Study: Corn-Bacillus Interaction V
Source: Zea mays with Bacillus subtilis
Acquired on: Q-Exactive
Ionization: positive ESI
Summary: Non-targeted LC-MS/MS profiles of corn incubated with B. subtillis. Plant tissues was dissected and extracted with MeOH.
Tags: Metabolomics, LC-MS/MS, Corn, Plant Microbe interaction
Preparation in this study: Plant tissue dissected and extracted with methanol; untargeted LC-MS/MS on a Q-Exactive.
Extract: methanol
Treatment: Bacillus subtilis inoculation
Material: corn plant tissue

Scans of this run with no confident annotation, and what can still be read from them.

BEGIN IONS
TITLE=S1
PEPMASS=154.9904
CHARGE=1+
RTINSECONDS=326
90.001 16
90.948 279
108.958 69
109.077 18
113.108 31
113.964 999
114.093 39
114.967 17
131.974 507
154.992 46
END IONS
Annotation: Reads as inorganic or metal-containing ion.

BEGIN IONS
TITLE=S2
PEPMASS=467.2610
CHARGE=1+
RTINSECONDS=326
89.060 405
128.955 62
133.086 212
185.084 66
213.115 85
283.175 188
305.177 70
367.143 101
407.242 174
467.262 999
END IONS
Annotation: Neutral losses: C2H4O2 to 407.242.

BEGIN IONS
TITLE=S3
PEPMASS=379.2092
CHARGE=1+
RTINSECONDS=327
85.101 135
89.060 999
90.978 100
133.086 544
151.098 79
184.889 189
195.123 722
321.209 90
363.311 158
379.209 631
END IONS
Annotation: Not annotated.

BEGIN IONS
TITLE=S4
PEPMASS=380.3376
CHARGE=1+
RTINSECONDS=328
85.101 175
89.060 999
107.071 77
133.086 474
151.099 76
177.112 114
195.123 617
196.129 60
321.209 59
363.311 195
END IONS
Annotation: Likely 3,6,9,12-Tetraoxatetracosan-1-ol, CCCCCCCCCCCCOCCOCCOCCOCCO or a close isomer (C20H42O5, [M+NH4]+). Class: Organooxygen compounds.
Annotated peaks: 363.311 C20H43O5+ loss of NH3; 195.123 C8H19O5+ loss of C12H27N; 107.071 C4H11O3+; 85.101 C6H13+
Candidates for C20H42O5 [M+NH4]+, with the chance of each: 3,6,9,12-Tetraoxatetracosan-1-ol, CCCCCCCCCCCCOCCOCCOCCOCCO 0.81; 2-[2-[2-[2-(3-methylundecoxy)ethoxy]ethoxy]ethoxy]ethanol, CCCCCCCCC(C)CCOCCOCCOCCOCCO 0.06; something else 0.13

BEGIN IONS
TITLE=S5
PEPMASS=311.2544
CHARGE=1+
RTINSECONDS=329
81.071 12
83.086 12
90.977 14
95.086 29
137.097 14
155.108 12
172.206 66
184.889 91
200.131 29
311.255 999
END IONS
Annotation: No annotation.

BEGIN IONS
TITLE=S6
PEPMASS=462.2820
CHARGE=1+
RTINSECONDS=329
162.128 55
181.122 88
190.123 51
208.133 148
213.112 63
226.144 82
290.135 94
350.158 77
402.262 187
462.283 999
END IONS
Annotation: Ion C24H41NNaO6+, likely [M+Na]+ of C24H41NO6; structure open. A better scan would help confirm this.
Annotated peaks: 462.283 precursor; 402.262 C22H37NNaO4+ loss of C2H4O2; 350.158 C16H25NNaO6+ loss of C8H16; 290.135 C14H21NNaO4+ loss of C10H20O2; 226.144 C12H20NO3+; 213.112 C11H17O4+; 208.133 C12H18NO2+; 190.123 C12H16NO+; 181.122 C11H17O2+; 162.128 C11H16N+

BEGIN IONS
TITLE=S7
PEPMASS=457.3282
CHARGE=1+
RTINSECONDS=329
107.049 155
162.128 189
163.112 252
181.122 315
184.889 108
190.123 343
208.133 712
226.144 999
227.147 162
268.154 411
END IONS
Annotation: Best ion formula, uncertain: C24H45N2O6+. This ion alone may not settle the call.
Annotated peaks: 268.154 C14H22NO4+ loss of C10H23NO2; 226.144 C12H20NO3+; 208.133 C12H18NO2+; 190.123 C12H16NO+; 181.122 C11H17O2+; 163.112 C11H15O+; 162.128 C11H16N+; 107.049 C7H7O+

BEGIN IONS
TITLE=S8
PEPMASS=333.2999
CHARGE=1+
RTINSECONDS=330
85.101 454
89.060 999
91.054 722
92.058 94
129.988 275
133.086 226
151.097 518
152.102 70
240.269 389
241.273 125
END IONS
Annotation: [M+H]+ of C19H40O4; a weak lead is 2-[2-(2-tridecoxyethoxy)ethoxy]ethanol, CCCCCCCCCCCCCOCCOCCOCCO or something close to it. Class: Organooxygen compounds.
Annotated peaks: 151.097 C6H15O4+ loss of C13H26; 91.054 C7H7+; 85.101 C6H13+
Candidates for C19H40O4 [M+H]+, with the chance of each: 2-[2-(2-tridecoxyethoxy)ethoxy]ethanol, CCCCCCCCCCCCCOCCOCCOCCO 0.60; 2-[2-[2-(11-methyldodecoxy)ethoxy]ethoxy]ethanol, CC(C)CCCCCCCCCCOCCOCCOCCO 0.04; something else 0.36
